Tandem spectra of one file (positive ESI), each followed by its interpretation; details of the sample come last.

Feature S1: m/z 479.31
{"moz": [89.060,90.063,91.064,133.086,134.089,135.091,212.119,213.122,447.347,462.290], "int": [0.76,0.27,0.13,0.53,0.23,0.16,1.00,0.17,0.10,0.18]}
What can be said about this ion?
Fragments with one fitting formula: 133.086 C6H13O3+, 89.060 C4H9O2+. Retention 244 s.

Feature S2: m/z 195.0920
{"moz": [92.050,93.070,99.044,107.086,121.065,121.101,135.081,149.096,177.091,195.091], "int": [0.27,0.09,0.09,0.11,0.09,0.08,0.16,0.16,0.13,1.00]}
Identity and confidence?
Fragments with one fitting formula: 121.101 C9H13+, 107.086 C8H11+, 93.070 C7H9+. Retention 246 s.

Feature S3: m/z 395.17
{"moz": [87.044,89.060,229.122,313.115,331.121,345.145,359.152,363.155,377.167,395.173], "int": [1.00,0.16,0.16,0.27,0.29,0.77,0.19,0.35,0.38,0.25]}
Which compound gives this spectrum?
Fragments with one fitting formula: 89.060 C4H9O2+, 87.044 C4H7O2+. Retention 283 s.

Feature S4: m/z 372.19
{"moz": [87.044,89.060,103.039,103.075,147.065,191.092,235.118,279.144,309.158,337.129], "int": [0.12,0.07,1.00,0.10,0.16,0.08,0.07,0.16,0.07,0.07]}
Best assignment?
Fragments with one fitting formula: 147.065 C6H11O4+, 103.075 C5H11O2+, 103.039 C4H7O3+, 89.060 C4H9O2+, 87.044 C4H7O2+. Retention 205 s.

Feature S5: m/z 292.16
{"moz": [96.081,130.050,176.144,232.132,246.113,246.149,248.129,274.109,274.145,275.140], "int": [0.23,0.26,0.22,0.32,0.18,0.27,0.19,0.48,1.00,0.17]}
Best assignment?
Fragments with one fitting formula: 130.050 C5H8NO3+. Retention 41 s.

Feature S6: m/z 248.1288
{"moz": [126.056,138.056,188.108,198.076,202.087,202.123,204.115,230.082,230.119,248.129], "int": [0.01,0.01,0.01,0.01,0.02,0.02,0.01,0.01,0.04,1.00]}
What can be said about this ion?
No confident match or formula. Retention 61 s.

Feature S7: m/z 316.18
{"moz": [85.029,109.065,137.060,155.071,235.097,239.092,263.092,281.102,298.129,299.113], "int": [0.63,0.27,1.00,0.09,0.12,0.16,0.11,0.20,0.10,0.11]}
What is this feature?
Fragments with one fitting formula: 109.065 C7H9O+, 85.029 C4H5O2+. Retention 189 s.

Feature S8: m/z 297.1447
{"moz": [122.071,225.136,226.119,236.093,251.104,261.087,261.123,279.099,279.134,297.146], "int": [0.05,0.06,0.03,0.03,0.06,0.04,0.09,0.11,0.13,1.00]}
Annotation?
Fragments with one fitting formula: 122.071 C6H8N3+. Retention 79 s.

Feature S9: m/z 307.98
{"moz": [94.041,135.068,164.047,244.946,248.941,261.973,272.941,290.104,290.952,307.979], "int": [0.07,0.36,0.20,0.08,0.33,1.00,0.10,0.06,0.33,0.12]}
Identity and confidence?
Likely metal adduct ion. Retention 152 s.

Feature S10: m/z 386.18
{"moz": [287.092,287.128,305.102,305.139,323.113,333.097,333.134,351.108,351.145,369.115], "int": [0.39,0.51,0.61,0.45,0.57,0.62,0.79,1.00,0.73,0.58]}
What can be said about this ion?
No confident match or formula. Retention 216 s.

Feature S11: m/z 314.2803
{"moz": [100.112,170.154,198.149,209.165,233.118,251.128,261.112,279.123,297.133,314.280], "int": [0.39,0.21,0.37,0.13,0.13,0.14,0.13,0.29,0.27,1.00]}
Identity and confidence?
Fragments with one fitting formula: 170.154 C10H20NO+, 100.112 C6H14N+. Retention 277 s.

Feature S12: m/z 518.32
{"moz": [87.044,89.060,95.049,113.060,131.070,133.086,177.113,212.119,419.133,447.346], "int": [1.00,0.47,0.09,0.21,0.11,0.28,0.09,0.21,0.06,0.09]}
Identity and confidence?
Fragments with one fitting formula: 133.086 C6H13O3+, 131.070 C6H11O3+, 113.060 C6H9O2+, 95.049 C6H7O+, 89.060 C4H9O2+, 87.044 C4H7O2+. Retention 243 s.

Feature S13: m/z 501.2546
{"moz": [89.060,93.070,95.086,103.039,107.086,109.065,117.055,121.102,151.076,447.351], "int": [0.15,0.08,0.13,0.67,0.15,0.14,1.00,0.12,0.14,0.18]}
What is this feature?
Fragments with one fitting formula: 121.102 C9H13+, 117.055 C5H9O3+, 109.065 C7H9O+, 107.086 C8H11+, 103.039 C4H7O3+, 95.086 C7H11+, 93.070 C7H9+, 89.060 C4H9O2+. Retention 294 s.

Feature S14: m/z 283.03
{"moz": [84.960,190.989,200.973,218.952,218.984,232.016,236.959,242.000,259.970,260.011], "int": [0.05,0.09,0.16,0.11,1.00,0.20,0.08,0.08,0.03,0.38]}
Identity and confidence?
Likely inorganic or metal-containing ion. Retention 33 s.

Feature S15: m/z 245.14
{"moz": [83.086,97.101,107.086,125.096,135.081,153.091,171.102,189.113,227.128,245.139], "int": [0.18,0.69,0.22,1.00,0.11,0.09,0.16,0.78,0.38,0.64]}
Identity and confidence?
Fragments with one fitting formula: 171.102 C9H15O3+, 153.091 C9H13O2+, 125.096 C8H13O+, 107.086 C8H11+, 97.101 C7H13+, 83.086 C6H11+. Retention 298 s.

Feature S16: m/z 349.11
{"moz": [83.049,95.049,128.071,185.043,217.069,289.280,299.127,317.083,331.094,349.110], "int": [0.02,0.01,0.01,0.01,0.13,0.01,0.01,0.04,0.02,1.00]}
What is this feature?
Fragments with one fitting formula: 128.071 C6H10NO2+, 95.049 C6H7O+, 83.049 C5H7O+. Retention 52 s.

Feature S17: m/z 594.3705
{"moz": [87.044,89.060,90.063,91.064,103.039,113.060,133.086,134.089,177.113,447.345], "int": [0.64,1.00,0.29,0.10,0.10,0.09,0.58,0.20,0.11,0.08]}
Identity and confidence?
Fragments with one fitting formula: 133.086 C6H13O3+, 113.060 C6H9O2+, 103.039 C4H7O3+, 89.060 C4H9O2+, 87.044 C4H7O2+. Retention 273 s.

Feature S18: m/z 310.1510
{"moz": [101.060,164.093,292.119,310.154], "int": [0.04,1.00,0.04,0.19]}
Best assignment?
Fragments with one fitting formula: 164.093 C7H10N5+. Retention 183 s.

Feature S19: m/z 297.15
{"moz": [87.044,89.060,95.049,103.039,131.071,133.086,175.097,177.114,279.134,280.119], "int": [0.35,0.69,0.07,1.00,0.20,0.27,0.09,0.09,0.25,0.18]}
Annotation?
Reads as magnesium adduct ion (MgC10H24N3O4Na+). Retention 177 s.

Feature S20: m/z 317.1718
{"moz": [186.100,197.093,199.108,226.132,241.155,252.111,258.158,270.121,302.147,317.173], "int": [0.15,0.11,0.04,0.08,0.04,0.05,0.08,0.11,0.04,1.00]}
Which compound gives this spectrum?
No annotation. Retention 39 s.

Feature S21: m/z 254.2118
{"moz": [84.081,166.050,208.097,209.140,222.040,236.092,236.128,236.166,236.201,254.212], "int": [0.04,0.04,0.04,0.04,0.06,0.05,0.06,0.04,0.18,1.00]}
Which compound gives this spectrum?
Fragments with one fitting formula: 84.081 C5H10N+. Retention 166 s.

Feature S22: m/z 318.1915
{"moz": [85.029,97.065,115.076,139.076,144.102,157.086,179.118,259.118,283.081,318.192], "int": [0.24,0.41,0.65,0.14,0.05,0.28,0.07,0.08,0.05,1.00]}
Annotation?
Fragments with one fitting formula: 157.086 C8H13O3+, 144.102 C7H14NO2+, 115.076 C6H11O2+, 97.065 C6H9O+, 85.029 C4H5O2+. Retention 121 s.

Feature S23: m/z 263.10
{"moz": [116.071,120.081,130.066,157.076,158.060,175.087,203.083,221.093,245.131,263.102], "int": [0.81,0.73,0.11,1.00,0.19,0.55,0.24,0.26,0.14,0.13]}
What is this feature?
Fragments with one fitting formula: 120.081 C8H10N+, 116.071 C5H10NO2+. Retention 213 s.

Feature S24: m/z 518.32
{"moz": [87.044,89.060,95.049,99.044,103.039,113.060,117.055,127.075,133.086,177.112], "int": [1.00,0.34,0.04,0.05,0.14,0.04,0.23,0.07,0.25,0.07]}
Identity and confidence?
Fragments with one fitting formula: 133.086 C6H13O3+, 127.075 C7H11O2+, 117.055 C5H9O3+, 103.039 C4H7O3+, 89.060 C4H9O2+, 87.044 C4H7O2+. Retention 297 s.

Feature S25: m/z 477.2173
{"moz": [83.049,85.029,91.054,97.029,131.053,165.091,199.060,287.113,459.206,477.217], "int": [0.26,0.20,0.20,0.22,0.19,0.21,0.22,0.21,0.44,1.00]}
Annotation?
Fragments with one fitting formula: 97.029 C5H5O2+, 91.054 C7H7+, 85.029 C4H5O2+, 83.049 C5H7O+. Retention 57 s.

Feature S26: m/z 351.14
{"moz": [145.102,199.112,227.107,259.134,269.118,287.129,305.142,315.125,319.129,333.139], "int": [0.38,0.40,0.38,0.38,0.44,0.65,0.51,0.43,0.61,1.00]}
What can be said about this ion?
Fragments with one fitting formula: 145.102 C11H13+. Retention 243 s.

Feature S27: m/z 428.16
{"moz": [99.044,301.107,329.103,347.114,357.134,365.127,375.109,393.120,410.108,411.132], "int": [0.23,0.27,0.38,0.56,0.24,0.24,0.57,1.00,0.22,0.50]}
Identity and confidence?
Fragments with one fitting formula: 99.044 C5H7O2+. Retention 158 s.

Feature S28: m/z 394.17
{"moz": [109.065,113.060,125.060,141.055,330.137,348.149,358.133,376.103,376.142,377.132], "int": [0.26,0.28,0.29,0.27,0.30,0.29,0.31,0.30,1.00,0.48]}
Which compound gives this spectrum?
Fragments with one fitting formula: 141.055 C7H9O3+, 125.060 C7H9O2+, 113.060 C6H9O2+, 109.065 C7H9O+. Retention 185 s.

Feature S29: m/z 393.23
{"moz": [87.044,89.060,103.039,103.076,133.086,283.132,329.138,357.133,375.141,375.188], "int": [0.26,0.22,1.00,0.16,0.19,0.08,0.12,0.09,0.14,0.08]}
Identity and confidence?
Fragments with one fitting formula: 133.086 C6H13O3+, 103.076 C5H11O2+, 103.039 C4H7O3+, 89.060 C4H9O2+, 87.044 C4H7O2+. Retention 310 s.

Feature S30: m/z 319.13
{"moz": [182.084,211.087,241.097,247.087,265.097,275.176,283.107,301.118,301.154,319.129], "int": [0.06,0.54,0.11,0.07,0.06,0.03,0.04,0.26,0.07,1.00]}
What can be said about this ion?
No confident match or formula. Retention 182 s.

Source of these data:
Source given for the study: environmental samples
MS platform: Q Exactive
Preparation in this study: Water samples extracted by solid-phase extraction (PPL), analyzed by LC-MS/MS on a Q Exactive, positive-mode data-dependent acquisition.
Setting: coral reef, Moorea
Extract: solid-phase extraction (PPL)
Material: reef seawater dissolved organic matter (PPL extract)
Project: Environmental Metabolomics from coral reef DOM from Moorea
